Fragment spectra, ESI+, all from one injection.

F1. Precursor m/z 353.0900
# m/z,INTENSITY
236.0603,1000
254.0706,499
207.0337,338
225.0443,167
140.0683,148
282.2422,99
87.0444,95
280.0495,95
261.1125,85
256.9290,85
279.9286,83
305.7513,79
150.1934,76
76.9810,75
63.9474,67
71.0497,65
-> Precursor loses C6H10O4 to 207.0337. Fragments with one fitting formula: 87.0444 C4H7O2+, 71.0497 C4H7O+. No formula scored well. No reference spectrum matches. RT = 1.3 min

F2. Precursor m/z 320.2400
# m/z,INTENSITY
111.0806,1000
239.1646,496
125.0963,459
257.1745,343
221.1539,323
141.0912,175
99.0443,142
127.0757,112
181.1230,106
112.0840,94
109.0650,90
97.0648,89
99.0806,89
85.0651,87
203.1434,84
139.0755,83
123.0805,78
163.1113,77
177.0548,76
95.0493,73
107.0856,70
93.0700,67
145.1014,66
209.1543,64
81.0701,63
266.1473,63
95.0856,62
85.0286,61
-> Fragments with one fitting formula: 145.1014 C11H13+, 107.0856 C8H11+, 95.0856 C7H11+, 93.0700 C7H9+, 85.0286 C4H5O2+, 81.0701 C6H9+. No formula scored well. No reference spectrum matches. RT = 1.9 min

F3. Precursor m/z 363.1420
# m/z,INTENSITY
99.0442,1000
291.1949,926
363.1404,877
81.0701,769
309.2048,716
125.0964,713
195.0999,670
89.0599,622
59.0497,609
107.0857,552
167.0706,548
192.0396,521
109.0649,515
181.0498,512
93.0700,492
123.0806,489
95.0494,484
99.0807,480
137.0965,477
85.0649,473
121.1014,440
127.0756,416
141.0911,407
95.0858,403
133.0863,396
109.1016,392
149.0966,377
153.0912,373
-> Ion formula probably C17H24NaO7+. (p = 0.57). RT = 2.4 min.
Peaks:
- 59.0497 C3H7O+
- 81.0701 C6H9+
- 85.0649 C5H9O+
- 89.0599 C4H9O2+
- 93.0700 C7H9+
- 95.0494 C6H7O+
- 95.0858 C7H11+
- 99.0442 C5H7O2+
- 99.0807 C6H11O+
- 107.0857 C8H11+
- 109.0649 C7H9O+
- 109.1016 C8H13+
- 121.1014 C9H13+
- 123.0806 C8H11O+
- 125.0964 C8H13O+
- 127.0756 C7H11O2+
- 133.0863 C6H13O3+
- 137.0965 C9H13O+
- 141.0911 C8H13O2+
- 149.0966 C10H13O+
- 153.0912 C9H13O2+
- 167.0706 C9H11O3+ (C8H13NaO4 lost)
- 181.0498 C9H9O4+ (C8H15NaO3 lost)
- 192.0396 C8H9NaO4+•
- 195.0999 C9H16NaO3+ (C8H8O4 lost)
- 363.1404 C17H24NaO7+ (precursor)

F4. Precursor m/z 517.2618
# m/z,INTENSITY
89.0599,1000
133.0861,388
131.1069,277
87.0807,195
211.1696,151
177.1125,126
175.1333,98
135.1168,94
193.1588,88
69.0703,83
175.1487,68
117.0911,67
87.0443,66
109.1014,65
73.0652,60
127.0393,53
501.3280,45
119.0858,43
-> Fragments with one fitting formula: 135.1168 C10H15+, 109.1014 C8H13+, 89.0599 C4H9O2+, 87.0443 C4H7O2+, 73.0652 C4H9O+, 69.0703 C5H9+. Often a marker: 89.0599 (polyethylene glycol unit); isomers are possible. Tentative formulas, best first: C25H41O11+ (97% of fragment height). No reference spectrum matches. RT = 2.5 min

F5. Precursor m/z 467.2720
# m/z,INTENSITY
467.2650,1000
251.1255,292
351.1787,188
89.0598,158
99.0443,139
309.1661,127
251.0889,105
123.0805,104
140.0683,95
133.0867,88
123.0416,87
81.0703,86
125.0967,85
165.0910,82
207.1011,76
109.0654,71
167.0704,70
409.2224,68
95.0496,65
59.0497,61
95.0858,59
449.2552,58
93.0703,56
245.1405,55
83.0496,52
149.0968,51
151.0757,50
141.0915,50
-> Fragments with one fitting formula: 149.0968 C10H13O+, 141.0915 C8H13O2+, 133.0867 C6H13O3+, 125.0967 C8H13O+, 109.0654 C7H9O+, 95.0858 C7H11+, 95.0496 C6H7O+, 93.0703 C7H9+, 89.0598 C4H9O2+, 83.0496 C5H7O+, 81.0703 C6H9+, 59.0497 C3H7O+. Often a marker: 133.0867 (polyethylene glycol unit), 89.0598 (polyethylene glycol unit); isomers are possible. No formula scored well. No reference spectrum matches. RT = 2.6 min

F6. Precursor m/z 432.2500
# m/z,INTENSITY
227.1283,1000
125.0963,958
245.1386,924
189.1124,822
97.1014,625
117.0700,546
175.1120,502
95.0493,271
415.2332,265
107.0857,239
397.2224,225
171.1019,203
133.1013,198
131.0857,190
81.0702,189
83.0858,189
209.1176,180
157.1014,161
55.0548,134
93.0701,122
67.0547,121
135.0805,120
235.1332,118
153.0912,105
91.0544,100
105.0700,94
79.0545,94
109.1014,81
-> Fragments with one fitting formula: 157.1014 C12H13+, 133.1013 C10H13+, 131.0857 C10H11+, 117.0700 C9H9+, 109.1014 C8H13+, 107.0857 C8H11+, 105.0700 C8H9+, 97.1014 C7H13+, 93.0701 C7H9+, 91.0544 C7H7+, 83.0858 C6H11+, 81.0702 C6H9+, 79.0545 C6H7+, 67.0547 C5H7+, 55.0548 C4H7+. Tentative formulas, best first: C23H34N3O5+ (92% of fragment height); C21H39NO6P+ (92% of fragment height). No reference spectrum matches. RT = 3.0 min

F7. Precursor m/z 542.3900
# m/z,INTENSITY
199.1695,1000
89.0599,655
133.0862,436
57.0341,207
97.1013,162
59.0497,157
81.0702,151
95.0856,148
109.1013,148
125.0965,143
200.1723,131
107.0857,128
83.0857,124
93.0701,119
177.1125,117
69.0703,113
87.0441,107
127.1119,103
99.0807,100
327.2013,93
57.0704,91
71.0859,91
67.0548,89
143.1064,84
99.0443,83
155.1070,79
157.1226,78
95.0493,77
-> Ion formula probably C26H56NO10+. This spectrum alone may not be enough to confirm it. (p = 0.65). RT = 4.0 min.
Peaks:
- 57.0341 C3H5O+
- 57.0704 C4H9+
- 59.0497 C3H7O+
- 67.0548 C5H7+
- 69.0703 C5H9+
- 71.0859 C5H11+
- 81.0702 C6H9+
- 83.0857 C6H11+
- 87.0441 C4H7O2+
- 89.0599 C4H9O2+
- 93.0701 C7H9+
- 95.0493 C6H7O+
- 95.0856 C7H11+
- 97.1013 C7H13+
- 99.0443 C5H7O2+
- 99.0807 C6H11O+
- 107.0857 C8H11+
- 109.1013 C8H13+
- 125.0965 C8H13O+
- 127.1119 C8H15O+
- 133.0862 C6H13O3+
- 143.1064 C8H15O2+
- 155.1070 C9H15O2+
- 157.1226 C9H17O2+
- 177.1125 C8H17O4+
- 199.1695 C12H23O2+
- 327.2013 C14H31O8+

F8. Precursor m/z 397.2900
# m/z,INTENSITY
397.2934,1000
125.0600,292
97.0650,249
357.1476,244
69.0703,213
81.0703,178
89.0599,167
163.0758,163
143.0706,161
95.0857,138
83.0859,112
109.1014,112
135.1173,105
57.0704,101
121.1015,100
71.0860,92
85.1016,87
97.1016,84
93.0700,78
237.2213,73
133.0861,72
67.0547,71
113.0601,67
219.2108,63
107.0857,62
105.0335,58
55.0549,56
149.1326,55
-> Fragments with one fitting formula: 149.1326 C11H17+, 135.1173 C10H15+, 121.1015 C9H13+, 109.1014 C8H13+, 107.0857 C8H11+, 97.1016 C7H13+, 95.0857 C7H11+, 93.0700 C7H9+, 89.0599 C4H9O2+, 85.1016 C6H13+, 83.0859 C6H11+, 81.0703 C6H9+, 71.0860 C5H11+, 69.0703 C5H9+, 67.0547 C5H7+, 57.0704 C4H9+, 55.0549 C4H7+. Often a marker: 89.0599 (polyethylene glycol unit); isomers are possible. No formula scored well. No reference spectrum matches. RT = 4.2 min

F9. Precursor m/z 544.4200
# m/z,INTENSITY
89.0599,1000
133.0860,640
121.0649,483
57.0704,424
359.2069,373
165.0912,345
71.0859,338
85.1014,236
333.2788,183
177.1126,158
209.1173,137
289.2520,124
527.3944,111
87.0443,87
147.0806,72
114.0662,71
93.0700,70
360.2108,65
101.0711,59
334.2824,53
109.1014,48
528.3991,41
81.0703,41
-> Ion C30H58NO7+, likely [M+NH4]+ of C30H54O7; structure open. This scan alone may not settle the call. (p = 0.87). RT = 5.0 min.
Peaks:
- 57.0704 C4H9+
- 71.0859 C5H11+
- 81.0703 C6H9+
- 85.1014 C6H13+
- 87.0443 C4H7O2+
- 93.0700 C7H9+
- 109.1014 C8H13+
- 121.0649 C8H9O+
- 147.0806 C10H11O+
- 165.0912 C10H13O2+
- 209.1173 C12H17O3+
- 289.2520 C20H33O+
- 359.2069 C18H31O7+ (C12H27N lost)
- 527.3944 C30H55O7+ (NH3 lost)

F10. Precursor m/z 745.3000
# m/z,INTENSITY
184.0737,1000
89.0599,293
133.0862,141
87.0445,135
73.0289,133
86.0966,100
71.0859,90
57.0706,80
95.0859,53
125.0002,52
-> Fragments with one fitting formula: 95.0859 C7H11+, 89.0599 C4H9O2+, 87.0445 C4H7O2+, 86.0966 C5H12N+, 73.0289 C3H5O2+, 71.0859 C5H11+, 57.0706 C4H9+. Often a marker: 89.0599 (polyethylene glycol unit); isomers are possible. No formula scored well. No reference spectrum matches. RT = 5.2 min

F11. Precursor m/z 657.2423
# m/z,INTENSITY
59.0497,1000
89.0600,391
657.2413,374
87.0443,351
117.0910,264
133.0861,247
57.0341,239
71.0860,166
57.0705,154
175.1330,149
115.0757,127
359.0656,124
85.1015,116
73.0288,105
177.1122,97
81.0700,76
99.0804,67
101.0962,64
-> Fragments with one fitting formula: 89.0600 C4H9O2+, 87.0443 C4H7O2+, 85.1015 C6H13+, 81.0700 C6H9+, 73.0288 C3H5O2+, 71.0860 C5H11+, 59.0497 C3H7O+, 57.0705 C4H9+, 57.0341 C3H5O+. Often a marker: 89.0600 (polyethylene glycol unit); isomers are possible. Tentative formulas, best first: C30H41O16+ (93% of fragment height). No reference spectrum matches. RT = 5.2 min

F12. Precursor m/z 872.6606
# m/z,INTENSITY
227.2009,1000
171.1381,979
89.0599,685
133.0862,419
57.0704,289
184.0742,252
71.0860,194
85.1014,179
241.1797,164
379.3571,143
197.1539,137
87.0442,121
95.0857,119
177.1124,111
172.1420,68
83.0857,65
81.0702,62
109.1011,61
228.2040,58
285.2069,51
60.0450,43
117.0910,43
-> Fragments with one fitting formula: 109.1011 C8H13+, 95.0857 C7H11+, 89.0599 C4H9O2+, 87.0442 C4H7O2+, 85.1014 C6H13+, 83.0857 C6H11+, 81.0702 C6H9+, 71.0860 C5H11+, 57.0704 C4H9+. Often a marker: 89.0599 (polyethylene glycol unit); isomers are possible. No formula scored well. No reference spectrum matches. RT = 5.5 min

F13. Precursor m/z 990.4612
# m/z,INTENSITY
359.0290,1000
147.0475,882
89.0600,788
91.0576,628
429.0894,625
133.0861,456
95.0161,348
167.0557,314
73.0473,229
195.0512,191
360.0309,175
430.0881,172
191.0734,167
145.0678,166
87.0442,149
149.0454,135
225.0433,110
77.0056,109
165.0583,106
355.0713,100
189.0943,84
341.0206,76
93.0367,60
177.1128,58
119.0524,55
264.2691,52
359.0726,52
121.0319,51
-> Fragments with one fitting formula: 89.0600 C4H9O2+, 87.0442 C4H7O2+. Often a marker: 89.0600 (polyethylene glycol unit); isomers are possible. No formula scored well. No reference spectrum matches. RT = 5.5 min

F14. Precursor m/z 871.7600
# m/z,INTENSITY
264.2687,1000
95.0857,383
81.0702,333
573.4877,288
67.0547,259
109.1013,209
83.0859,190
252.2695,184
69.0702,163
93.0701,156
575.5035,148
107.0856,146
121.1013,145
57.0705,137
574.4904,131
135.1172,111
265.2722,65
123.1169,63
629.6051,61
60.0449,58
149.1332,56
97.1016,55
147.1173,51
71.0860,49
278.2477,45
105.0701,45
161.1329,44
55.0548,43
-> Ion formula probably C55H100NO6+. The selected precursor is its M+1 isotope peak. (p = 0.78). RT = 5.8 min

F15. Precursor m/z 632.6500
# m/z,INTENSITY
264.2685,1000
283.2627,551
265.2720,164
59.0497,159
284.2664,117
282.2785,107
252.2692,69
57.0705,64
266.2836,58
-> Fragments with one fitting formula: 59.0497 C3H7O+, 57.0705 C4H9+. No formula scored well. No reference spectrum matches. RT = 6.0 min

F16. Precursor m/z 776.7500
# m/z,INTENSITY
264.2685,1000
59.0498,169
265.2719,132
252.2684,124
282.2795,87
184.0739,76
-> Ion C50H98NO4+, likely [M+H]+ of C50H97NO4; structure open. (p = 0.76). RT = 6.0 min.
Peaks:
- 59.0498 C3H7O+
- 252.2684 C17H34N+
- 264.2685 C18H34N+
- 282.2795 C18H36NO+

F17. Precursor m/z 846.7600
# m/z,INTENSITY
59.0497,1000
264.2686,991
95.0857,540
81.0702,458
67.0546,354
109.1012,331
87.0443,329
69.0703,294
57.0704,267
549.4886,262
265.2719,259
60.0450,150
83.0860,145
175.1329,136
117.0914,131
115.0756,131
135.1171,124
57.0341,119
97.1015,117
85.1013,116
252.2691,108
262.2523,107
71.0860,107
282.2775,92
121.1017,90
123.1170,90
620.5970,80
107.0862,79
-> Ion formula probably C53H100NO6+. Class: Glycerolipids. This scan alone may not settle the call. (p = 0.90). RT = 6.0 min.
Peaks:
- 57.0341 C3H5O+
- 57.0704 C4H9+
- 59.0497 C3H7O+
- 67.0546 C5H7+
- 69.0703 C5H9+
- 71.0860 C5H11+
- 81.0702 C6H9+
- 83.0860 C6H11+
- 85.1013 C6H13+
- 87.0443 C4H7O2+
- 95.0857 C7H11+
- 97.1015 C7H13+
- 107.0862 C8H11+
- 109.1012 C8H13+
- 115.0756 C6H11O2+
- 117.0914 C6H13O2+
- 121.1017 C9H13+
- 123.1170 C9H15+
- 135.1171 C10H15+
- 175.1329 C9H19O3+
- 252.2691 C17H34N+
- 262.2523 C18H32N+
- 264.2686 C18H34N+
- 549.4886 C35H65O4+
- 620.5970 C40H78NO3+

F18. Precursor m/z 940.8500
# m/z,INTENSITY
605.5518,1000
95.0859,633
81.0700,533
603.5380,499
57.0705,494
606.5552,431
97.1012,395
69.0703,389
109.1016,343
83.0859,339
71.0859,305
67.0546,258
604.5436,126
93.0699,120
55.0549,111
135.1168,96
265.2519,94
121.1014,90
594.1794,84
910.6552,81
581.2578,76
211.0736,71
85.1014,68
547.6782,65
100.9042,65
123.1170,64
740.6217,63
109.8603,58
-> Fragments with one fitting formula: 135.1168 C10H15+, 123.1170 C9H15+, 121.1014 C9H13+, 109.1016 C8H13+, 97.1012 C7H13+, 95.0859 C7H11+, 93.0699 C7H9+, 85.1014 C6H13+, 83.0859 C6H11+, 81.0700 C6H9+, 71.0859 C5H11+, 69.0703 C5H9+, 67.0546 C5H7+, 57.0705 C4H9+, 55.0549 C4H7+. No formula scored well. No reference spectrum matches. RT = 6.2 min

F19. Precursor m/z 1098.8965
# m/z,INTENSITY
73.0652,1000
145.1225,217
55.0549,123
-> Fragments with one fitting formula: 73.0652 C4H9O+, 55.0549 C4H7+. No formula scored well. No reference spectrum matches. RT = 6.3 min

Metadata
Source: Homo sapiens
Instrument: Q Exactive
This injection: time: day 8; material: feces; extract: ethanol-water (9:1); method: C18 reverse phase, positive ESI, Q Exactive
MassIVE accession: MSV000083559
